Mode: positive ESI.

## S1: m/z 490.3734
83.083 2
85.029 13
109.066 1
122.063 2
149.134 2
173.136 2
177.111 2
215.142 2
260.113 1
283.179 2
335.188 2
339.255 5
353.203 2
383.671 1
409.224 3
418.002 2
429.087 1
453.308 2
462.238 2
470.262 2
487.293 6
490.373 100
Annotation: Ion formula probably C26H52NO7+. Eluted at 5.5 min.

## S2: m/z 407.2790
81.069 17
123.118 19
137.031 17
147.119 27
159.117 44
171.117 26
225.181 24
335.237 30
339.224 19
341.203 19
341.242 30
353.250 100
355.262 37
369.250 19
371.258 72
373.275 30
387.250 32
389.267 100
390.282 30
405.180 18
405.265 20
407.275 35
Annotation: Likely formula C24H38O5 ([M+H]+, ion C24H39O5+). Eluted at 5.5 min.

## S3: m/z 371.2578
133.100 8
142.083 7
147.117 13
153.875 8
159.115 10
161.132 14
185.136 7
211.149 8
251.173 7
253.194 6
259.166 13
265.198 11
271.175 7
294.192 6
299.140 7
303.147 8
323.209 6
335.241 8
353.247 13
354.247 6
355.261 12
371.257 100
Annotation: Composition C24H35O3+; not identified further. Eluted at 5.5 min.

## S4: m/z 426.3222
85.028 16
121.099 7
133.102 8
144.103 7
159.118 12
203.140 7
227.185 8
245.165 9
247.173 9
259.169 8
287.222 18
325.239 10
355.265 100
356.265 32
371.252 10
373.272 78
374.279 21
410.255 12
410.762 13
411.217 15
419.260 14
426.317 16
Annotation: Composition C24H44NO5+; not identified further. Eluted at 5.6 min.

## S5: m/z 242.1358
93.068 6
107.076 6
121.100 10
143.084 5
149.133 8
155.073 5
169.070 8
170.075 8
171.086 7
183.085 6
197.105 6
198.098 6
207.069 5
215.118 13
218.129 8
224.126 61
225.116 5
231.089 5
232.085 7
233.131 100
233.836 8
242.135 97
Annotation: Neutral losses: H2O to 224.126. Eluted at 5.6 min.

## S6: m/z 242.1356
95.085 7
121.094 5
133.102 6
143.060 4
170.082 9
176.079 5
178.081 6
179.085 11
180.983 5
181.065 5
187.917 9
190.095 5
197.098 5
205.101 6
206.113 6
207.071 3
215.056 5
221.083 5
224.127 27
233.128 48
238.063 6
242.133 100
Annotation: Neutral losses: 2 H2O to 206.113. Eluted at 5.7 min.

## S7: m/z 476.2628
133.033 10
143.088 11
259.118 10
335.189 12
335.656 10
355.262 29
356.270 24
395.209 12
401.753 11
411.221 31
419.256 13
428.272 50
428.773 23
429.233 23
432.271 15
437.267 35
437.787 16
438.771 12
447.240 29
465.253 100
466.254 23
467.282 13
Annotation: Neutral losses: CO2 to 432.271. Eluted at 5.7 min.

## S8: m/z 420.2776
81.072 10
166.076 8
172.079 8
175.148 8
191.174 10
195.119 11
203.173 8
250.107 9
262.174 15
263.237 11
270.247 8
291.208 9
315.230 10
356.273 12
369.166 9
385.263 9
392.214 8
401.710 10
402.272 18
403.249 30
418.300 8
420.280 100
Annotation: Unassigned. Eluted at 5.7 min.

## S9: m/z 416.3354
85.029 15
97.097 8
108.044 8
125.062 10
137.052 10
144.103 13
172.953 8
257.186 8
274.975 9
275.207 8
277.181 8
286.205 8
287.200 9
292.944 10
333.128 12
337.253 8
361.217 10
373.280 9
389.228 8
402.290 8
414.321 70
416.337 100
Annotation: By mass alone: 108.044 C6H6NO+. Eluted at 5.7 min.

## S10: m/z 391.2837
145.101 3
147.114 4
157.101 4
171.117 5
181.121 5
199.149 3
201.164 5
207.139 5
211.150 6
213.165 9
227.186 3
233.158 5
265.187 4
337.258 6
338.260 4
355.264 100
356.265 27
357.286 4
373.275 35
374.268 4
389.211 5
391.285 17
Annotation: Composition C24H39O4+; not identified further. A better scan would help confirm this. Eluted at 5.7 min.

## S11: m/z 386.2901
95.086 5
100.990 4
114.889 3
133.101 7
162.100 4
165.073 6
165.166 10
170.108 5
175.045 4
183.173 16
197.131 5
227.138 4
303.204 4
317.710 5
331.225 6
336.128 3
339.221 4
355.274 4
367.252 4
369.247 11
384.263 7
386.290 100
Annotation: Composition C21H40NO5+; not identified further. A better scan would help confirm this. Eluted at 5.8 min.

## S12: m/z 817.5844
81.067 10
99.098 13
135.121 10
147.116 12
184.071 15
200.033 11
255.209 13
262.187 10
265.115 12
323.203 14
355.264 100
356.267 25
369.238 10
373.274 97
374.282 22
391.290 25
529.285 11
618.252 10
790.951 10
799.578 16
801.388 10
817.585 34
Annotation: Ion formula probably C48H81O10+. Eluted at 5.8 min.

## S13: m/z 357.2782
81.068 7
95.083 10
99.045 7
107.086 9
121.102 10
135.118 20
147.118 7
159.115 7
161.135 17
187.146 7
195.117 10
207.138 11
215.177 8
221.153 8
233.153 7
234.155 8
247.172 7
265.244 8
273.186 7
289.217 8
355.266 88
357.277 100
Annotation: Ion formula probably C24H37O2+. Eluted at 5.8 min.

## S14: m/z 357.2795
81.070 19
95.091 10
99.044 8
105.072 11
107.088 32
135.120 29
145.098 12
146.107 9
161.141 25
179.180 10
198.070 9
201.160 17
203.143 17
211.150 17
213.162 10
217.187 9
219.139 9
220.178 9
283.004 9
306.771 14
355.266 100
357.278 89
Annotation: Composition C24H37O2+; not identified further. A better scan would help confirm this. Eluted at 5.8 min.

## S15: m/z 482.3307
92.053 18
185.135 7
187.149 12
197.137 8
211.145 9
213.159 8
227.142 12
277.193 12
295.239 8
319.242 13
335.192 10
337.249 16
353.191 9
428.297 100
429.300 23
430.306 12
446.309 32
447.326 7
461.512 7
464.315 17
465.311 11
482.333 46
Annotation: [M+H]+ of C27H47NO4S; a weak lead is CSCCNC(=O)CCC(C)C1CCC2C3C(O)CC4CC(O)CCC4(C)C3CC(O)C12C or something close to it. Likely class: Steroids and steroid derivatives. A better scan would help confirm this. Eluted at 5.8 min.
Structure candidates for C27H47NO4S [M+H]+, most likely first: CSCCNC(=O)CCC(C)C1CCC2C3C(O)CC4CC(O)CCC4(C)C3CC(O)C12C: 0.37 | CSCCNC(=O)CCC(C)C1CCC2C3C(O)C(O)C4CC(O)CCC4(C)C3CCC12C: 0.11 | other: 0.52
Annotated peaks: 92.053: C3H10NS+ | 185.135: C11H21S+ | 227.142: C16H19O+ | 319.242: C24H31+ (C3H17NO4S lost) | 428.297: C27H42NOS+ (3 H2O lost) | 446.309: C27H44NO2S+ (2 H2O lost) | 482.333: precursor

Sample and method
Sample origin: Mus musculus
Acquired on: maXis
Preparation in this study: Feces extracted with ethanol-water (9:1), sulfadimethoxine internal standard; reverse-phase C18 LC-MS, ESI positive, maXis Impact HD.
Sample: antibiotics: none; time: 11 months; treatment: high-fat diet; health: HCC; material: feces; method: reverse phase C18, ESI positive, maXis Impact HD; extract: ethanol-water (9:1); strain: C57Bl/6
Study: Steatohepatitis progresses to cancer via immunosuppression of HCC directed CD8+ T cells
